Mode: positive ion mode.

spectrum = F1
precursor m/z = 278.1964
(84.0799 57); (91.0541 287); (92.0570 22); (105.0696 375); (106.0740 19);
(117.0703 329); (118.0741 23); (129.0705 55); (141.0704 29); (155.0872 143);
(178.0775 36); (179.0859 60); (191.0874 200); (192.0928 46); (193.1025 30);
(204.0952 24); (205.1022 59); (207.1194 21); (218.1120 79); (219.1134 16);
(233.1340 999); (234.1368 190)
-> Candidate ion formulas, none certain: C17H28NS+, score 0.30. Fragments with one fitting formula: 84.0799 C5H10N+. RT 31 s.

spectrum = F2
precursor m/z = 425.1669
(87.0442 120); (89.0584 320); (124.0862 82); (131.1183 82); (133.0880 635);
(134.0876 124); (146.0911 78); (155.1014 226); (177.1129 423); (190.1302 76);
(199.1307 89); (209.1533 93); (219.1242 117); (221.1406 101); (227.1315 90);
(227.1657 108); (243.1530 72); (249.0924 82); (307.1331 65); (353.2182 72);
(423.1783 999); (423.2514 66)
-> Fragments with one fitting formula: 89.0584 C4H9O2+, 87.0442 C4H7O2+. RT 31 s.

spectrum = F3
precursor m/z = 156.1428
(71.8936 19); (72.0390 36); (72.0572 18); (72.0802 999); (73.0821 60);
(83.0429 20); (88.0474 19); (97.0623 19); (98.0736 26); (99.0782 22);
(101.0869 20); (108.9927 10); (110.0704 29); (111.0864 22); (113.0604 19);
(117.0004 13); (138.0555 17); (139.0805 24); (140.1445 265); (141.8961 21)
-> No confident match or formula. RT 34 s.

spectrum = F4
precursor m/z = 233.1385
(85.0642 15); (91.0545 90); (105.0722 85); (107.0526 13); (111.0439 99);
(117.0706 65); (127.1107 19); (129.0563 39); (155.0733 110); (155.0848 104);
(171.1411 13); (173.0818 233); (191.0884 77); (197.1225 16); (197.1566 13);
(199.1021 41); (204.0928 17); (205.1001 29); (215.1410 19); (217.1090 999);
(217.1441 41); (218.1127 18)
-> Candidate ion formulas, none certain: C11H21O5+, score 0.52; C12H17N4O+, score 0.13. If right, neutral C11H20O5, [M+H]+. Assuming C11H21O5+: fragments: 217.1090 C10H17O5+, 173.0818 C8H13O4+, 117.0706 C9H9+, 111.0439 C6H7O2+, 91.0545 C7H7+. RT 35 s.

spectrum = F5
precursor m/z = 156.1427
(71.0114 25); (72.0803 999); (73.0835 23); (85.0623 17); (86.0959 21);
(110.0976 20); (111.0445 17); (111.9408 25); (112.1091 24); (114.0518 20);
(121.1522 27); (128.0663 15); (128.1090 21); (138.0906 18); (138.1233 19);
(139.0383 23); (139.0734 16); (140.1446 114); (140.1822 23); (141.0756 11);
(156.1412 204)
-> Not annotated. RT 35 s.

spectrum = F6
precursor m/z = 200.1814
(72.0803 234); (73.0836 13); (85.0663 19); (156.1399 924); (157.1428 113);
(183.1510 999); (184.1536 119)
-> Unassigned. RT 35 s.

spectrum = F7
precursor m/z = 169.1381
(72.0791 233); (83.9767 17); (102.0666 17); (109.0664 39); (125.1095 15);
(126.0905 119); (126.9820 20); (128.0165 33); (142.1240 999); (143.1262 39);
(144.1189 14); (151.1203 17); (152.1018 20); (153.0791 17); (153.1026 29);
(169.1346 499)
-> Not annotated. RT 36 s.

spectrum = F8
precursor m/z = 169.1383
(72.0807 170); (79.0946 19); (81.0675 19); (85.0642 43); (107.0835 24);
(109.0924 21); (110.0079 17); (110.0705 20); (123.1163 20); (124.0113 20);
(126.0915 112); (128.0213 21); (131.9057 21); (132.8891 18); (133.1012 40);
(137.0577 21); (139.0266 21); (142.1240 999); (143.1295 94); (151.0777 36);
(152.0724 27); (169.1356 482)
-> Not annotated. RT 37 s.

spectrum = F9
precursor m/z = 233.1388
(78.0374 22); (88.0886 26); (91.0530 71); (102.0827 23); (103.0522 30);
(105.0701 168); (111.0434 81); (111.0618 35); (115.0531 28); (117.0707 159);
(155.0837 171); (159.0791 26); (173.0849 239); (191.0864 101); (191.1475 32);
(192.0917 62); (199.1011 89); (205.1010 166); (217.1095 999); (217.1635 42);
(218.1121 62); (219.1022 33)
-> Candidate ion formulas, none certain: C12H17N4O+, score 0.22. RT 39 s.

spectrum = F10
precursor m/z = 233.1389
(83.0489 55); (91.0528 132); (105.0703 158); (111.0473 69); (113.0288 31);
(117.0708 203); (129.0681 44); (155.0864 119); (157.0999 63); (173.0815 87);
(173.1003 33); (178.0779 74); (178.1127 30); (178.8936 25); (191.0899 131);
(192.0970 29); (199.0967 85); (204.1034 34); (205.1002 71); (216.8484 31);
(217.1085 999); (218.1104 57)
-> Candidate ion formulas, none certain: C11H21O5+, score 0.59; C12H17N4O+, score 0.23. If right, neutral C11H20O5, [M+H]+. Assuming C11H21O5+: peaks explained: 217.1085 C10H17O5+, 199.0967 C10H15O4+, 191.0899 C8H15O5+, 173.0815 C8H13O4+, 129.0681 C10H9+, 117.0708 C9H9+, 105.0703 C8H9+, 91.0528 C7H7+, 83.0489 C5H7O+. Mass differences fit C3H6 to 191.0899. RT 40 s.

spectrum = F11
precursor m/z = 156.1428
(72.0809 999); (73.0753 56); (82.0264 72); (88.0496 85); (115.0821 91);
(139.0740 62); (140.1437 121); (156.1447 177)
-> No confident match or formula. RT 51 s.

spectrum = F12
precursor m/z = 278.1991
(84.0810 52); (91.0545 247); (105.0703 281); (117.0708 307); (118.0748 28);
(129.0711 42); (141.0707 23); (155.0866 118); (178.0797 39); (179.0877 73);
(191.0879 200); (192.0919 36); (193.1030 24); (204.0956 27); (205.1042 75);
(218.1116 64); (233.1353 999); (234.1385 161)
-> Candidate ion formulas, none certain: C13H28NO5+, score 0.16. Fragments with one fitting formula: 84.0810 C5H10N+. RT 52 s.

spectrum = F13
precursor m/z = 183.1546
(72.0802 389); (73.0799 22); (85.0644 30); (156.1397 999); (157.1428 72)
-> No annotation. RT 57 s.

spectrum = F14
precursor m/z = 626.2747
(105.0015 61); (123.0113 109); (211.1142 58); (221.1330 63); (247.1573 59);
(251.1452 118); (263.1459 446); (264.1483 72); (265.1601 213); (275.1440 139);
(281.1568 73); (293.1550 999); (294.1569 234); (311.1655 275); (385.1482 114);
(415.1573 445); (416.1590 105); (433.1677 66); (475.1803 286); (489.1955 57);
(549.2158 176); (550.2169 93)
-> Candidate ion formulas, none certain: C37H40NO8+, score 0.23. RT 58 s.

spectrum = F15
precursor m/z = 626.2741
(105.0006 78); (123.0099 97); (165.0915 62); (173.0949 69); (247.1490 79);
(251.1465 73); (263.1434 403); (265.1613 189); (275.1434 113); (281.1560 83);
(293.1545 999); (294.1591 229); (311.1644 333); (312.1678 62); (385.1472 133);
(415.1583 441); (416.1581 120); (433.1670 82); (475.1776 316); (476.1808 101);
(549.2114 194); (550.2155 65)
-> Candidate ion formulas, none certain: C37H40NO8+, score 0.23. RT 59 s.

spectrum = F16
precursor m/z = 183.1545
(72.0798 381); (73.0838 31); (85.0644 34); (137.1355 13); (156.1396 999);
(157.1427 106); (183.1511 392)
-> No annotation. RT 60 s.

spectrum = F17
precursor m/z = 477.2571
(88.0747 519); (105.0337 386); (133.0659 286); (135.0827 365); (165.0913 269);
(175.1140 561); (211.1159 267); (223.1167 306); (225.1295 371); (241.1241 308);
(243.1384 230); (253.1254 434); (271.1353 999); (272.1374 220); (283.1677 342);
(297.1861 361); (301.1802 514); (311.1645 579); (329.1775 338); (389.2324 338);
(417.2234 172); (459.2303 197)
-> Fragments with one fitting formula: 88.0747 C4H10NO+. RT 68 s.

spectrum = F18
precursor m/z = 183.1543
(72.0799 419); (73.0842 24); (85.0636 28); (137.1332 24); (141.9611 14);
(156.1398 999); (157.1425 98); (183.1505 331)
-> No confident match or formula. RT 68 s.

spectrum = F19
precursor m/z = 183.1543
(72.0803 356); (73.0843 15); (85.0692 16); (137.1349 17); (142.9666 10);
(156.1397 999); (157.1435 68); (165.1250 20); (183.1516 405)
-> No annotation. RT 72 s.

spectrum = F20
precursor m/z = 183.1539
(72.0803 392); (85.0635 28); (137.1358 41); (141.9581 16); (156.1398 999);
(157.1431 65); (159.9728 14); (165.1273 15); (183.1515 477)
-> Unassigned. RT 72 s.

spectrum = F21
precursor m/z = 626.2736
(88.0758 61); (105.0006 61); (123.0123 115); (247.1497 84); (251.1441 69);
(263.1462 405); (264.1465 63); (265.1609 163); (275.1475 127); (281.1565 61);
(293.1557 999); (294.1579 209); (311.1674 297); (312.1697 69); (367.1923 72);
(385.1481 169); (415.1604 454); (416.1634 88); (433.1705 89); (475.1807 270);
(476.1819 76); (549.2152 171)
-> Candidate ion formulas, none certain: C37H40NO8+, score 0.11. Fragments with one fitting formula: 88.0758 C4H10NO+. RT 73 s.

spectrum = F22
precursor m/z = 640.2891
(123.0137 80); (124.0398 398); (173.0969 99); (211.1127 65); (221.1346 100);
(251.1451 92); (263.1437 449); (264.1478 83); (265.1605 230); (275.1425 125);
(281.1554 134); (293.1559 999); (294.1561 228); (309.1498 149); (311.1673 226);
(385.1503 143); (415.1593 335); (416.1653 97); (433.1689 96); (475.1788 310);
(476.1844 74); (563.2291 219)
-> Candidate ion formulas, none certain: C38H42NO8+, score 0.16. RT 77 s.

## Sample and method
Species: Euphorbia myrsinites
MS platform: Maxis II q-TOF
Preparation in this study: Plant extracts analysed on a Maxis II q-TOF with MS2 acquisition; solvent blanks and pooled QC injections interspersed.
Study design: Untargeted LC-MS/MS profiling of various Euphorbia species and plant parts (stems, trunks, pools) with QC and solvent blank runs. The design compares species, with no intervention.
Material: stem
Dataset: Various plant parts
Tags: Euphorbia, LC-MS
